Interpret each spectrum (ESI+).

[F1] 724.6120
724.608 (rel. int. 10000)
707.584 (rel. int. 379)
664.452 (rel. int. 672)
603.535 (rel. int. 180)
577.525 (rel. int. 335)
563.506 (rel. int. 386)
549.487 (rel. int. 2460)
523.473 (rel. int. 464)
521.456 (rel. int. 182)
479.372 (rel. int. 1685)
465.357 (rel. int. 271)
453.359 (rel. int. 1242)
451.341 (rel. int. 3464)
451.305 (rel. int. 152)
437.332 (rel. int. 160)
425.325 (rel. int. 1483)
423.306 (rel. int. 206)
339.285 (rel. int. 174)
Best ion formula, uncertain: C43H82NO7+. Retention 7.8 min.
Annotated peaks: 425.325 C25H45O5+; 451.341 C27H47O5+; 453.359 C27H49O5+; 465.357 C28H49O5+; 479.372 C29H51O5+; 521.456 C33H61O4+; 523.473 C33H63O4+; 549.487 C35H65O4+ (loss of C8H17NO3); 563.506 C36H67O4+ (loss of C7H15NO3); 603.535 C39H71O4+ (loss of C4H11NO3); 707.584 C43H79O7+ (loss of NH3); 724.608 precursor

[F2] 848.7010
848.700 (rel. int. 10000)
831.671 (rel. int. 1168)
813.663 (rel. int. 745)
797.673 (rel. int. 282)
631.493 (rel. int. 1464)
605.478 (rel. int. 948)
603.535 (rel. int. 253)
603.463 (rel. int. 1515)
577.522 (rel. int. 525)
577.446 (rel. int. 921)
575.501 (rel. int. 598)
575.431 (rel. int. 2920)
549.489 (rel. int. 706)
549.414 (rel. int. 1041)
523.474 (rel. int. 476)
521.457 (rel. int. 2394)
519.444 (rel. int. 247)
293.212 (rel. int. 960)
Best ion formula, uncertain: C51H94NO8+. Retention 8.2 min.
Annotated peaks: 293.212 C18H29O3+; 519.444 C33H59O4+; 521.457 C33H61O4+; 523.474 C33H63O4+; 549.414 C33H57O6+; 549.489 C35H65O4+; 575.431 C35H59O6+; 575.501 C37H67O4+; 577.446 C35H61O6+; 577.522 C37H69O4+; 603.463 C37H63O6+; 603.535 C39H71O4+; 605.478 C37H65O6+; 631.493 C39H67O6+; 813.663 C51H89O7+ (loss of H2O + NH3); 831.671 C51H91O8+ (loss of NH3); 848.700 precursor

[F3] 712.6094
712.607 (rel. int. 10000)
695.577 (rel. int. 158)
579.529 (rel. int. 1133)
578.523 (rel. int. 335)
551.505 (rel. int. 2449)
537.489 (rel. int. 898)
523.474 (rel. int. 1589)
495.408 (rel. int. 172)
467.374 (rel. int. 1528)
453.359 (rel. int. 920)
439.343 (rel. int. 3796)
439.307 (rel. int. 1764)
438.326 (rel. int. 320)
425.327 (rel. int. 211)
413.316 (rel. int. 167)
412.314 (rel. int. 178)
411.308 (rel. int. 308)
Best ion formula, uncertain: C42H82NO7+. Retention 7.9 min.
Annotated peaks: 411.308 C24H43O5+; 425.327 C25H45O5+; 439.343 C26H47O5+; 453.359 C27H49O5+; 467.374 C28H51O5+; 495.408 C30H55O5+; 523.474 C33H63O4+ (loss of C9H19NO3); 537.489 C34H65O4+ (loss of C8H17NO3); 551.505 C35H67O4+ (loss of C7H15NO3); 712.607 precursor

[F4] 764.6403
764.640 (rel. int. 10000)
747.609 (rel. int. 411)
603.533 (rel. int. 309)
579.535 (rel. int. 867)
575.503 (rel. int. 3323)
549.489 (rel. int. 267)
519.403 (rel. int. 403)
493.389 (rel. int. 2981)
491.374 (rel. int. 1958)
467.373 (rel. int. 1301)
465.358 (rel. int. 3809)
Best ion formula, uncertain: C46H86NO7+. Retention 7.9 min.
Annotated peaks: 465.358 C28H49O5+; 467.373 C28H51O5+; 491.374 C30H51O5+; 493.389 C30H53O5+; 519.403 C32H55O5+; 549.489 C35H65O4+; 575.503 C37H67O4+ (loss of C9H19NO3); 579.535 C37H71O4+ (loss of C9H15NO3); 603.533 C39H71O4+ (loss of C7H15NO3); 747.609 C46H83O7+ (loss of NH3); 764.640 precursor

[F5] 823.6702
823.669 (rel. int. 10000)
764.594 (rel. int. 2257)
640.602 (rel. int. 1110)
Best ion formula, uncertain: C46H93N2NaO6P+. Confidence 0.59. Retention 7.9 min.
Annotated peaks: 764.594 C43H84NNaO6P+ (loss of C3H9N); 823.669 precursor

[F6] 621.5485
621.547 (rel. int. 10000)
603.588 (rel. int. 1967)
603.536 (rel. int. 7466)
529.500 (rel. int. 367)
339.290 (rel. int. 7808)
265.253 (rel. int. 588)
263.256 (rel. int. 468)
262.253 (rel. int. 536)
Best ion formula, uncertain: C39H73O5+. Retention 8.0 min.
Annotated peaks: 265.253 C18H33O+; 339.290 C21H39O3+; 529.500 C36H65O2+ (loss of C3H8O3); 603.536 C39H71O4+ (loss of H2O); 621.547 precursor

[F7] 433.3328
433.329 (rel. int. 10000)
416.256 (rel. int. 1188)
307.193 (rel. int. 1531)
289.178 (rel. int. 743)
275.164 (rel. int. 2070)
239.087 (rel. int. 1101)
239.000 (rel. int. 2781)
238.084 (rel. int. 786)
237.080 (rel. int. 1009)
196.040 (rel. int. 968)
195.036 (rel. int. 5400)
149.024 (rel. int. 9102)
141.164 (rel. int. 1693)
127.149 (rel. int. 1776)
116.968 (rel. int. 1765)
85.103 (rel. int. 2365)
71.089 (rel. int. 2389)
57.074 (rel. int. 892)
Ion C27H45O4+, likely [M+H]+ of C27H44O4; structure open. Retention 7.8 min.

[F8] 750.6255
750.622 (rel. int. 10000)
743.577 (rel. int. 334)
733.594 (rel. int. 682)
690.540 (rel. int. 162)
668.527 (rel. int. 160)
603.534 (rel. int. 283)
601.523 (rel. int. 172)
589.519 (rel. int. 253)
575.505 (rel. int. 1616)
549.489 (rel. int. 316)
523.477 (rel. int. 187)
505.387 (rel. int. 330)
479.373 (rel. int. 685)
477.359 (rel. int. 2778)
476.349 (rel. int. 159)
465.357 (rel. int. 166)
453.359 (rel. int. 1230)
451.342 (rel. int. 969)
Best ion formula, uncertain: C45H84NO7+. Retention 7.9 min.
Annotated peaks: 451.342 C27H47O5+; 453.359 C27H49O5+; 465.357 C28H49O5+; 477.359 C29H49O5+; 479.373 C29H51O5+; 505.387 C31H53O5+; 549.489 C35H65O4+; 575.505 C37H67O4+ (loss of C8H17NO3); 589.519 C38H69O4+ (loss of C7H15NO3); 603.534 C39H71O4+ (loss of C6H13NO3); 733.594 C45H81O7+ (loss of NH3); 750.622 precursor

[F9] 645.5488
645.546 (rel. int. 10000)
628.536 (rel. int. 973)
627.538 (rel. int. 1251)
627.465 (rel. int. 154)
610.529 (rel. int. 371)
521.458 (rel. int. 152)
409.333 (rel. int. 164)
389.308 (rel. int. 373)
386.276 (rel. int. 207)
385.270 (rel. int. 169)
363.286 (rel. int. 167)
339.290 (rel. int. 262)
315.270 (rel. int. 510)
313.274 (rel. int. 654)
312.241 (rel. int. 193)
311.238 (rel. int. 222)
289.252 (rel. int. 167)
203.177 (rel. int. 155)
Best ion formula, uncertain: C41H73O5+. This scan alone may not settle the call. Confidence 0.52. Retention 7.8 min.
Annotated peaks: 289.252 C20H33O+; 311.238 C22H31O+; 313.274 C19H37O3+; 315.270 C22H35O+; 339.290 C21H39O3+; 389.308 C25H41O3+; 409.333 C25H45O4+; 521.458 C33H61O4+ (loss of C8H12O); 610.529 C41H70O3+•; 627.538 C41H71O4+ (loss of H2O); 645.546 precursor

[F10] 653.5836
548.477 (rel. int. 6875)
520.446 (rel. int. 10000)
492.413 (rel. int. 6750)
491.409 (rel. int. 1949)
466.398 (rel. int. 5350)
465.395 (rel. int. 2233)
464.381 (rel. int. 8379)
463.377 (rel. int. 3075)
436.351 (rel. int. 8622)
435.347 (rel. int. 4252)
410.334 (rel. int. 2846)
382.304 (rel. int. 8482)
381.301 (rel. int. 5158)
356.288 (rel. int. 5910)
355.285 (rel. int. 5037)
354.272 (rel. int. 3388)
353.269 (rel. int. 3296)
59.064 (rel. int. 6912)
The ion is C39H77N2O5+. Another ion of the same compound would help confirm this. Retention 7.9 min.

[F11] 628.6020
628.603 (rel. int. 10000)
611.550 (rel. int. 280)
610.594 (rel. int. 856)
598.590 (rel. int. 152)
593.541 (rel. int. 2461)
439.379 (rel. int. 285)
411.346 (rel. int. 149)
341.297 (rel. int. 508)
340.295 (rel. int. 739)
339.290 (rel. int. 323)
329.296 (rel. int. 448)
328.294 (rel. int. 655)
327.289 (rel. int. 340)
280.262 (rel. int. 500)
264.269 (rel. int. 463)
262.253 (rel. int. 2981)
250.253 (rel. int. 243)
The ion is C42H78NO2+. This scan alone may not settle the call. Retention 8.0 min.

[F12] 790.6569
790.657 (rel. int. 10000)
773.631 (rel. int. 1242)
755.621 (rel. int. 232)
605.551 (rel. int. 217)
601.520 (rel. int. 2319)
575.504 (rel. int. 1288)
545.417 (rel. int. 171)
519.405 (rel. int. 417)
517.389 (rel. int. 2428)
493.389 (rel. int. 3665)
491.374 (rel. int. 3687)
Best ion formula, uncertain: C48H88NO7+. Retention 8.1 min.
Annotated peaks: 491.374 C30H51O5+; 493.389 C30H53O5+; 517.389 C32H53O5+; 519.405 C32H55O5+; 545.417 C34H57O5+; 575.504 C37H67O4+; 601.520 C39H69O4+ (loss of C9H19NO3); 605.551 C39H73O4+ (loss of C9H15NO3); 755.621 C48H83O6+ (loss of H2O + NH3); 773.631 C48H85O7+ (loss of NH3); 790.657 precursor

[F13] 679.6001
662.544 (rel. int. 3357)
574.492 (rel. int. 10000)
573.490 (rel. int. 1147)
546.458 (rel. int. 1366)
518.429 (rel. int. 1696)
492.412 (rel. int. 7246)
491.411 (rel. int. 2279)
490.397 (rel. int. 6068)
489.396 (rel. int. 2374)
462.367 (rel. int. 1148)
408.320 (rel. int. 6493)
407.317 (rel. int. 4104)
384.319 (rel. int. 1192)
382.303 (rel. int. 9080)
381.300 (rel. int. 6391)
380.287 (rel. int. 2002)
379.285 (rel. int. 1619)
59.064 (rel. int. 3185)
The ion is C41H79N2O5+. Another ion of the same compound would help confirm this. Retention 8.0 min.

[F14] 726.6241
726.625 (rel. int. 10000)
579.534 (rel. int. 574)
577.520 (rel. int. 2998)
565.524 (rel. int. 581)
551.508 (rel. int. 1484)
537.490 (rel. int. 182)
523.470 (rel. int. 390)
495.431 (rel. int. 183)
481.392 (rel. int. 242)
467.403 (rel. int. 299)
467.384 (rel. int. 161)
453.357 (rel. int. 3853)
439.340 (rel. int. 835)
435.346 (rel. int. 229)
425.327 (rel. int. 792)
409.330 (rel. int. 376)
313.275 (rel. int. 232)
Best ion formula, uncertain: C43H84NO7+. Retention 8.2 min.
Annotated peaks: 313.275 C19H37O3+; 409.330 C25H45O4+; 425.327 C25H45O5+; 439.340 C26H47O5+; 453.357 C27H49O5+; 481.392 C29H53O5+; 523.470 C33H63O4+; 537.490 C34H65O4+ (loss of C9H19NO3); 577.520 C37H69O4+ (loss of C6H15NO3); 579.534 C37H71O4+ (loss of C6H13NO3); 726.625 precursor

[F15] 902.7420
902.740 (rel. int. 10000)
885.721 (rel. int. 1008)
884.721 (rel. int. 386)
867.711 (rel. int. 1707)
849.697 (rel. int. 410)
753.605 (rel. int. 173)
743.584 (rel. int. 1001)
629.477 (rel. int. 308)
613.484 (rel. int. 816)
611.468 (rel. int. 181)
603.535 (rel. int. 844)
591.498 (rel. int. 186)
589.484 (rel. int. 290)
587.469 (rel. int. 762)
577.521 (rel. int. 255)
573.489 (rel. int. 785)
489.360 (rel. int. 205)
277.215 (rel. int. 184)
Best ion formula, uncertain: C55H100NO8+. Retention 8.1 min.
Annotated peaks: 277.215 C18H29O2+; 489.360 C30H49O5+; 573.489 C37H65O4+; 577.521 C37H69O4+; 587.469 C37H63O5+; 589.484 C37H65O5+; 591.498 C37H67O5+; 603.535 C39H71O4+; 613.484 C39H65O5+; 629.477 C39H65O6+; 743.584 C46H79O7+ (loss of C9H21NO); 849.697 C55H93O6+ (loss of 2 H2O + NH3); 867.711 C55H95O7+ (loss of H2O + NH3); 885.721 C55H97O8+ (loss of NH3); 902.740 precursor

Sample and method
Organism: Homo sapiens
Material: white subcutaneous adipose tissue
Method: QTOF positive mode
Project: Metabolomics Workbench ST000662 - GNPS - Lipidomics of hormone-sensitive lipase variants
Keywords: Metabolomics Workbench, ST000662, MS analysis
Repository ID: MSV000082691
